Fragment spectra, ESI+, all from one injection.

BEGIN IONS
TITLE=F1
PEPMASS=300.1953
130.0653 5 C9H8N+
173.0836 21 C11H11NO+•
198.0917 11 C13H12NO+
300.1972 100 C19H26NO2+ (precursor)
END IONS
C19H26NO2+; most likely C19H25NO2 as [M+H]+. No structure assigned. It comes off at 13.1 min.
Candidates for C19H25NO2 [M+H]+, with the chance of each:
  1-hydroxy-3-methyl-2-[(E)-non-2-enyl]quinolin-4-one, CCCCCCC=CCc1c(C)c(=O)c2ccccc2n1O: 0.35
  COc1ccc2c3c(n(CCC(C)(C)C)c2c1)CCCC3=O: 0.04
  none of these: 0.61

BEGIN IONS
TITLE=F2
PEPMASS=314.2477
144.0813 2 C10H10N+
173.0838 19 C11H11NO+•
186.0920 5 C12H12NO+
200.1083 1
312.2332 12
314.2486 100 C21H32NO+ (precursor)
END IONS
[M+H]+ of C21H31NO; probably 3-methyl-2-undecyl-1H-quinolin-4-one, CCCCCCCCCCCc1[nH]c2ccccc2c(=O)c1C or a near isomer. It comes off at 13.1 min.
Candidates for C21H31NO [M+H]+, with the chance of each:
  3-methyl-2-undecyl-1H-quinolin-4-one, CCCCCCCCCCCc1[nH]c2ccccc2c(=O)c1C: 0.70
  none of these: 0.30

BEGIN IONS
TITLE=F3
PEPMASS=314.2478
144.0815 2 C10H10N+
173.0843 24 C11H11NO+•
186.0917 6 C12H12NO+
200.1079 1 C13H14NO+
312.2333 13
314.2488 100 C21H32NO+ (precursor)
END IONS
[M+H]+ of C21H31NO; probably 3-methyl-2-undecyl-1H-quinolin-4-one, CCCCCCCCCCCc1[nH]c2ccccc2c(=O)c1C or a near isomer. It comes off at 13.1 min.
Candidates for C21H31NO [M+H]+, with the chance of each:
  3-methyl-2-undecyl-1H-quinolin-4-one, CCCCCCCCCCCc1[nH]c2ccccc2c(=O)c1C: 0.70
  none of these: 0.30

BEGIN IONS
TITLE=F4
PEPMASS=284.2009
144.0814 9 C10H10N+
173.0838 69 C11H11NO+•
184.0765 11 C12H10NO+
198.0921 9 C13H12NO+ (C6H14 lost)
200.1068 5 C13H14NO+ (C6H12 lost)
284.2017 100 C19H26NO+ (precursor)
END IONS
[M+H]+ of C19H25NO; a weak lead is 3-methyl-2-[(E)-non-2-enyl]-1H-quinolin-4-one, CCCCCCC=CCc1[nH]c2ccccc2c(=O)c1C or something close to it. Likely class: Quinolines and derivatives. It comes off at 13.2 min.
Candidates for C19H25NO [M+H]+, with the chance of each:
  3-methyl-2-[(E)-non-2-enyl]-1H-quinolin-4-one, CCCCCCC=CCc1[nH]c2ccccc2c(=O)c1C: 0.30
  none of these: 0.70

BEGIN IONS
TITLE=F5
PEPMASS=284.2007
144.0811 6 C10H10N+
173.0841 68 C11H11NO+•
186.0917 10 C12H12NO+ (C7H14 lost)
198.0919 11 C13H12NO+ (C6H14 lost)
200.1088 4
284.2014 100 C19H26NO+ (precursor)
END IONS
[M+H]+ of C19H25NO; a weak lead is 3-methyl-2-[(E)-non-2-enyl]-1H-quinolin-4-one, CCCCCCC=CCc1[nH]c2ccccc2c(=O)c1C or something close to it. It comes off at 13.5 min.
Candidates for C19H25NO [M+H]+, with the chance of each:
  3-methyl-2-[(E)-non-2-enyl]-1H-quinolin-4-one, CCCCCCC=CCc1[nH]c2ccccc2c(=O)c1C: 0.31
  none of these: 0.69

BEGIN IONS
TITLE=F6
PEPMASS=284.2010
144.0809 7 C10H10N+
173.0838 75 C11H11NO+•
184.0761 11 C12H10NO+
198.0914 7 C13H12NO+ (C6H14 lost)
200.1061 4 C13H14NO+ (C6H12 lost)
284.2014 100 C19H26NO+ (precursor)
END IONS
[M+H]+ of C19H25NO; a weak lead is 3-methyl-2-[(E)-non-2-enyl]-1H-quinolin-4-one, CCCCCCC=CCc1[nH]c2ccccc2c(=O)c1C or something close to it. It comes off at 13.5 min.
Candidates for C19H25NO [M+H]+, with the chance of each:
  3-methyl-2-[(E)-non-2-enyl]-1H-quinolin-4-one, CCCCCCC=CCc1[nH]c2ccccc2c(=O)c1C: 0.30
  none of these: 0.70

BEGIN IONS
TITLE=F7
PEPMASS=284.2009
144.0817 6 C10H10N+
173.0841 70 C11H11NO+•
184.0764 14 C12H10NO+
186.0916 10 C12H12NO+ (C7H14 lost)
198.0922 9 C13H12NO+ (C6H14 lost)
200.1076 4 C13H14NO+ (C6H12 lost)
284.2014 100 C19H26NO+ (precursor)
END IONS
Tentatively 3-methyl-2-[(E)-non-2-enyl]-1H-quinolin-4-one, CCCCCCC=CCc1[nH]c2ccccc2c(=O)c1C (C19H25NO, [M+H]+). It comes off at 13.7 min.
Candidates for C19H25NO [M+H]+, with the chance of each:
  3-methyl-2-[(E)-non-2-enyl]-1H-quinolin-4-one, CCCCCCC=CCc1[nH]c2ccccc2c(=O)c1C: 0.61
  2-methyl-3-[(Z)-non-2-enyl]-1H-quinolin-4-one, CCCCCCC=CCc1c(C)[nH]c2ccccc2c1=O: 0.06
  none of these: 0.33

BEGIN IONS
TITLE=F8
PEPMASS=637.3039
83.0493 5 C5H7O+
147.1171 17 C11H15+
163.0153 3 C5H8O4P+
239.0473 9 C11H12O4P+
260.9930 3 C5H11O8P2+
337.0246 61 C11H15O8P2+
393.0876 46
469.1201 6
525.1812 16 C25H35O8P2+
581.2440 25 C29H43O8P2+ (C4H8 lost)
637.3065 100 C33H51O8P2+ (precursor)
END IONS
Tentatively CC(C)(C)c1ccc(OP2(=O)OCC3(CO2)COP(=O)(Oc2ccc(C(C)(C)C)cc2C(C)(C)C)OC3)c(C(C)(C)C)c1 (C33H50O8P2, [M+H]+). It comes off at 15.7 min.
Candidates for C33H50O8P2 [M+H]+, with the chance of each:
  CC(C)(C)c1ccc(OP2(=O)OCC3(CO2)COP(=O)(Oc2ccc(C(C)(C)C)cc2C(C)(C)C)OC3)c(C(C)(C)C)c1: 0.64
  none of these: 0.36

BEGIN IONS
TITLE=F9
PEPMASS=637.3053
83.0492 4 C5H7O+
133.1017 2
147.1174 16 C11H15+
163.0156 3 C5H8O4P+
175.0159 2
189.1643 2
227.0472 2
239.0473 9 C11H12O4P+
260.9937 2
295.1100 3 C15H20O4P+
337.0245 65 C11H15O8P2+
393.0875 47
469.1196 9
525.1817 18 C25H35O8P2+
581.2443 26 C29H43O8P2+ (C4H8 lost)
637.3061 100 C33H51O8P2+ (precursor)
END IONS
Tentatively CC(C)(C)c1ccc(OP2(=O)OCC3(CO2)COP(=O)(Oc2ccc(C(C)(C)C)cc2C(C)(C)C)OC3)c(C(C)(C)C)c1 (C33H50O8P2, [M+H]+). It comes off at 15.7 min.
Candidates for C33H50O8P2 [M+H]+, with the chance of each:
  CC(C)(C)c1ccc(OP2(=O)OCC3(CO2)COP(=O)(Oc2ccc(C(C)(C)C)cc2C(C)(C)C)OC3)c(C(C)(C)C)c1: 0.64
  none of these: 0.36

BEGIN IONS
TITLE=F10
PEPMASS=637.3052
83.0490 4 C5H7O+
133.1017 2
147.1172 18 C11H15+
163.0157 3 C5H8O4P+
189.1643 3 C14H21+
239.0474 10 C11H12O4P+
260.9916 2
337.0245 60 C11H15O8P2+
393.0873 46 C15H23O8P2+
469.1199 7
525.1821 18
581.2452 26
637.3069 100 C33H51O8P2+ (precursor)
END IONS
Tentatively CC(C)(C)c1ccc(OP2(=O)OCC3(CO2)COP(=O)(Oc2ccc(C(C)(C)C)cc2C(C)(C)C)OC3)c(C(C)(C)C)c1 (C33H50O8P2, [M+H]+). It comes off at 15.9 min.
Candidates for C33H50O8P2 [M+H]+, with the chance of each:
  CC(C)(C)c1ccc(OP2(=O)OCC3(CO2)COP(=O)(Oc2ccc(C(C)(C)C)cc2C(C)(C)C)OC3)c(C(C)(C)C)c1: 0.64
  none of these: 0.36

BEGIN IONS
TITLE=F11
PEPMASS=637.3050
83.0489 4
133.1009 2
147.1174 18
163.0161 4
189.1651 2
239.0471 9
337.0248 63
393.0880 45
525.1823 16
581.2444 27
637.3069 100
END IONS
Best ion formula, uncertain: C33H51O8P2+. It comes off at 16.0 min.

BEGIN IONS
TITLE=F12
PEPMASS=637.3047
83.0496 8 C5H7O+
133.1016 3
147.1171 27 C11H15+
163.0169 5
189.1647 3
239.0480 16
260.9932 3
337.0245 86 C11H15O8P2+
393.0873 57 C15H23O8P2+
469.1192 9
525.1818 22 C25H35O8P2+
581.2442 27 C29H43O8P2+ (C4H8 lost)
637.3065 100 C33H51O8P2+ (precursor)
END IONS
Tentatively CC(C)(C)c1ccc(OP2(=O)OCC3(CO2)COP(=O)(Oc2ccc(C(C)(C)C)cc2C(C)(C)C)OC3)c(C(C)(C)C)c1 (C33H50O8P2, [M+H]+). It comes off at 16.0 min.
Candidates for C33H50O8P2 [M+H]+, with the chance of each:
  CC(C)(C)c1ccc(OP2(=O)OCC3(CO2)COP(=O)(Oc2ccc(C(C)(C)C)cc2C(C)(C)C)OC3)c(C(C)(C)C)c1: 0.64
  none of these: 0.36

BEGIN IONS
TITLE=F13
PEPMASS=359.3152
67.0548 4
81.0703 27 C6H9+
95.0858 54 C7H11+
97.1013 25 C7H13+
109.1018 30 C8H13+
123.1169 18 C9H15+
137.1332 11 C10H17+
151.1481 6 C11H19+
267.2687 92 C18H35O+ (C3H8O3 lost)
341.3055 100 C21H41O3+ (H2O lost)
END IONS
Likely the lipid MG 18:0 (C21H42O4, [M+H]+). It comes off at 16.2 min.

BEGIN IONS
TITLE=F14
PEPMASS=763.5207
71.0495 5 C4H7O+
85.0286 26 C4H5O2+
129.0549 22 C6H9O3+
147.0656 21 C6H11O4+
191.1803 27 C14H23+
209.1912 47
227.2006 37 C14H27O2+
239.0914 19 C12H15O5+
293.1239 100 C12H21O8+
471.4065 29
END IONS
[M+H]+ of C40H74O13; a weak lead is CCCCCCCCCCCC(CC(=O)O)OC(=O)CC(CCCCCCCCCCC)OC1OC(C)C(O)C(O)C1OC1OC(C)C(O)C(O)C1O or something close to it. Likely class: Fatty Acyls. It comes off at 17.2 min.
Candidates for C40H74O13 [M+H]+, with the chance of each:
  CCCCCCCCCCCC(CC(=O)O)OC(=O)CC(CCCCCCCCCCC)OC1OC(C)C(O)C(O)C1OC1OC(C)C(O)C(O)C1O: 0.51
  none of these: 0.49

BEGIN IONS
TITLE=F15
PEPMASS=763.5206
83.0494 9 C5H7O+
85.0289 22 C4H5O2+
95.0862 3
111.0441 21 C6H7O2+
111.1170 4
121.1027 5
129.0550 26 C6H9O3+
147.0654 23 C6H11O4+
153.0548 10 C8H9O3+
191.1798 33 C14H23+
209.1906 47 C14H25O+
227.2017 43
239.0921 21 C12H15O5+
257.1026 15 C12H17O6+
293.1239 100 C12H21O8+
471.4057 30 C28H55O5+
END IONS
[M+H]+ of C40H74O13; a weak lead is CCCCCCCCCCCC(CC(=O)O)OC(=O)CC(CCCCCCCCCCC)OC1OC(C)C(O)C(O)C1OC1OC(C)C(O)C(O)C1O or something close to it. Likely class: Fatty Acyls. It comes off at 17.3 min.
Candidates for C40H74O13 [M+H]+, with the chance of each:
  CCCCCCCCCCCC(CC(=O)O)OC(=O)CC(CCCCCCCCCCC)OC1OC(C)C(O)C(O)C1OC1OC(C)C(O)C(O)C1O: 0.55
  none of these: 0.45

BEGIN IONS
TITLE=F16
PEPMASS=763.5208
71.0495 4 C4H7O+
83.0497 5 C5H7O+
85.0284 22 C4H5O2+
111.0443 13 C6H7O2+
111.1173 4
129.0549 24 C6H9O3+
139.1135 6
147.0652 20 C6H11O4+
153.0546 8 C8H9O3+
171.0659 9 C8H11O4+
191.1802 34 C14H23+
209.1903 50 C14H25O+
227.2011 45 C14H27O2+
239.0918 23 C12H15O5+
245.2118 19 C14H29O3+
257.1023 16 C12H17O6+
293.1241 100
471.4050 29 C28H55O5+
END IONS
Ion formula C40H75O13+; adduct and structure open. It comes off at 17.3 min.

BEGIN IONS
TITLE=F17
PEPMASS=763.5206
71.0495 3
83.0496 6 C5H7O+
85.0287 23 C4H5O2+
95.0859 4
111.0443 18 C6H7O2+
111.1166 3
121.1012 5 C9H13+
129.0549 29 C6H9O3+
135.1170 7 C10H15+
147.0660 22 C6H11O4+
153.0556 10 C8H9O3+
171.0656 10 C8H11O4+
191.1796 29 C14H23+
209.1906 46 C14H25O+
227.2014 49 C14H27O2+
239.0923 22 C12H15O5+
293.1237 100 C12H21O8+
471.4043 30 C28H55O5+
END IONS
[M+H]+ of C40H74O13; a weak lead is CCCCCCCCCCCC(CC(=O)O)OC(=O)CC(CCCCCCCCCCC)OC1OC(C)C(O)C(O)C1OC1OC(C)C(O)C(O)C1O or something close to it. It comes off at 17.5 min.
Candidates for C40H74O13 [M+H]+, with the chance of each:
  CCCCCCCCCCCC(CC(=O)O)OC(=O)CC(CCCCCCCCCCC)OC1OC(C)C(O)C(O)C1OC1OC(C)C(O)C(O)C1O: 0.53
  none of these: 0.47

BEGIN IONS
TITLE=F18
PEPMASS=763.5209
71.0490 4
83.0500 6 C5H7O+
85.0287 25 C4H5O2+
111.0443 17 C6H7O2+
111.1174 4
121.1016 4 C9H13+
129.0549 32 C6H9O3+
135.1170 7 C10H15+
147.0654 26 C6H11O4+
153.0549 10 C8H9O3+
171.0654 10 C8H11O4+
191.1800 34 C14H23+
209.1905 44 C14H25O+
227.2011 46 C14H27O2+
239.0920 24 C12H15O5+
245.2117 19 C14H29O3+
293.1240 100 C12H21O8+
471.4053 29 C28H55O5+
END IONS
[M+H]+ of C40H74O13; a weak lead is CCCCCCCCCCCC(CC(=O)O)OC(=O)CC(CCCCCCCCCCC)OC1OC(C)C(O)C(O)C1OC1OC(C)C(O)C(O)C1O or something close to it. It comes off at 17.5 min.
Candidates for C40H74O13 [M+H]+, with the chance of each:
  CCCCCCCCCCCC(CC(=O)O)OC(=O)CC(CCCCCCCCCCC)OC1OC(C)C(O)C(O)C1OC1OC(C)C(O)C(O)C1O: 0.53
  none of these: 0.47

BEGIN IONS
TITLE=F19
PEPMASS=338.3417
69.0706 7 C5H9+
83.0857 19 C6H11+
95.0859 10 C7H11+
97.1015 12 C7H13+
109.1016 6 C8H13+
111.1169 7 C8H15+
125.0959 3 C8H13O+
135.1170 6 C10H15+
149.1332 3 C11H17+
170.1544 2 C10H20NO+
321.3170 19
338.3425 100 C22H44NO+ (precursor)
END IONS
A weak lead: FA 22:1 amide, C22H43NO, [M+H]+. It comes off at 17.7 min.

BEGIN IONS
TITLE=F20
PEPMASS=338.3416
69.0703 6 C5H9+
81.0703 8 C6H9+
83.0859 19 C6H11+
86.0600 4 C4H8NO+
95.0859 12 C7H11+
97.1018 15 C7H13+
100.0761 8 C5H10NO+
114.0917 7 C6H12NO+
125.0961 3 C8H13O+
135.1173 6 C10H15+
139.1119 3 C9H15O+
149.1330 3 C11H17+
163.1481 2 C12H19+
170.1545 2 C10H20NO+
198.1855 2 C12H24NO+
303.3065 8
321.3163 18
338.3427 100 C22H44NO+ (precursor)
END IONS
A weak lead: FA 22:1 amide, C22H43NO, [M+H]+. It comes off at 17.9 min.

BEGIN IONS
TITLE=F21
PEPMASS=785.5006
315.1059 41 C12H20NaO8+
333.1161 6 C12H22NaO9+
493.3883 19 C30H53O5+
639.4464 7 C36H63O9+
785.5034 100 C40H74NaO13+ (precursor)
END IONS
[M+Na]+ of C40H74O13; probably CCCCCCCCCCCC(CC(=O)O)OC(=O)CC(CCCCCCCCCCC)OC1OC(C)C(O)C(O)C1OC1OC(C)C(O)C(O)C1O or a near isomer. It comes off at 18.0 min.
Candidates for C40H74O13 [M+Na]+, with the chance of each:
  CCCCCCCCCCCC(CC(=O)O)OC(=O)CC(CCCCCCCCCCC)OC1OC(C)C(O)C(O)C1OC1OC(C)C(O)C(O)C1O: 0.70
  none of these: 0.30

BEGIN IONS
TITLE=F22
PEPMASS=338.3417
83.0859 20 C6H11+
95.0856 10 C7H11+
97.1015 12 C7H13+
111.0807 7 C7H11O+
114.0923 6 C6H12NO+
125.0966 5 C8H13O+
338.3430 100 C22H44NO+ (precursor)
END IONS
C22H44NO+; most likely C22H43NO as [M+H]+. No structure assigned. It comes off at 18.2 min.

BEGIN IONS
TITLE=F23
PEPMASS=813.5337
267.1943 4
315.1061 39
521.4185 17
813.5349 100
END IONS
Best ion formula, uncertain: C42H78NaO13+. This ion alone may not settle the call. It comes off at 18.5 min.

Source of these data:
Species: Burkholderia thailandensis
Mass spectrometer: impact II
Preparation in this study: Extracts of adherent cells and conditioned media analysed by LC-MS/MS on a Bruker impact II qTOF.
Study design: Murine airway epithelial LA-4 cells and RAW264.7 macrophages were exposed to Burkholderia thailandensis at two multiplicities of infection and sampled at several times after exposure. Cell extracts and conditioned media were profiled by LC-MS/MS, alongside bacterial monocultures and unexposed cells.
This injection: strain: E264; material: bacterial culture extract
Dataset: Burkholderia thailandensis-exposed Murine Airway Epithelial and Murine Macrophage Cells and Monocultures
